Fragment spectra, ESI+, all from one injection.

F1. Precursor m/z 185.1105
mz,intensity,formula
185.110,100,C9H17N2S+ precursor
103.032,31,C3H7N2S+ (C6H10 lost)
84.960,10,
70.065,4,C4H8N+ (C5H9NS lost)
98.060,2,
83.085,2,C6H11+ (C3H6N2S lost)
102.970,2,
86.096,2,C5H12N+ (C4H5NS lost)
157.097,2,
125.986,2,
143.996,1,
144.065,1,
117.979,1,
140.107,1,
55.054,1,
167.082,1,
162.007,1,
100.039,1,
Interpretation: Ion C9H17N2S+, likely [M+H]+ of C9H16N2S; structure open. Observed at 247 s.

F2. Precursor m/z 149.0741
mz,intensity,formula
149.074,100,C5H13N2OS+ precursor
85.076,16,C4H9N2+ (CH4OS lost)
132.081,15,
100.099,10,
130.065,9,
104.016,7,C3H6NOS+ (C2H7N lost)
76.021,4,C2H6NS+ (C3H7NO lost)
73.065,2,C4H9O+ (CH4N2S lost)
117.057,1,
88.022,1,C3H6NS+ (C2H7NO lost)
106.065,1,
102.037,1,C4H8NS+ (CH5NO lost)
59.049,1,C3H7O+ (C2H6N2S lost)
72.044,1,C3H6NO+ (C2H7NS lost)
78.037,1,
57.034,1,
Interpretation: Ion formula probably C5H13N2OS+. This spectrum alone may not be enough to confirm it. Observed at 262 s.
Structure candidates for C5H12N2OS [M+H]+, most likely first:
- 3-amino-N-(2-sulfanylethyl)propanamide, NCCC(=O)NCCS, p=45%
- S-(2-aminoethyl) 3-aminopropanethioate, NCCSC(=O)CCN, p=5%
- other, p=50%

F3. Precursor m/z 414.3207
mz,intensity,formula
121.065,100,C8H9O+
89.060,91,
165.091,71,C10H13O2+
71.085,55,C5H11+
133.086,40,
85.101,35,C6H13+
271.153,27,C14H23O5+ (C9H21N lost)
57.070,18,C4H9+
209.117,14,C12H17O3+
247.205,9,
147.080,9,C10H11O+
291.231,6,
177.112,5,
183.102,5,C10H15O3+
93.070,4,C7H9+
227.127,4,
149.096,3,
135.080,3,
87.044,2,
119.049,2,
95.049,1,
163.111,1,
Interpretation: Tentatively nonoxynol 4, CCCCCCCCCc1ccc(OCCOCCOCCOCCO)cc1 or a related isomer (C23H40O5, [M+NH4]+). Observed at 675 s.
Structure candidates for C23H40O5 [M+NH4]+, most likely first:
- CCCCCCC(C)(C)c1ccc(OCCOCCOCCOCCO)cc1, p=30%
- nonoxynol 4, CCCCCCCCCc1ccc(OCCOCCOCCOCCO)cc1, p=15%
- other, p=55%

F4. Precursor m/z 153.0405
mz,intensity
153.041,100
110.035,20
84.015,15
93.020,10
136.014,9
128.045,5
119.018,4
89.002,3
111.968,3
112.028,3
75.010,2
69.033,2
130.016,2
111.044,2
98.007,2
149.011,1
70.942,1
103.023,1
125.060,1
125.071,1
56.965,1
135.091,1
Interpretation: Tentatively Oxypurinol, O=c1nc2[nH][nH]cc-2c(=O)[nH]1 (C5H4N4O2, [M+H]+). Observed at 114 s.

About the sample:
Sample origin: Nicotiana benthamiana
Acquired on: Q Exactive
Genotype: transient expression of CYP719A26
Data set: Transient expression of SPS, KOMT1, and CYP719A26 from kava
Tags: PmCYP719A26, kava
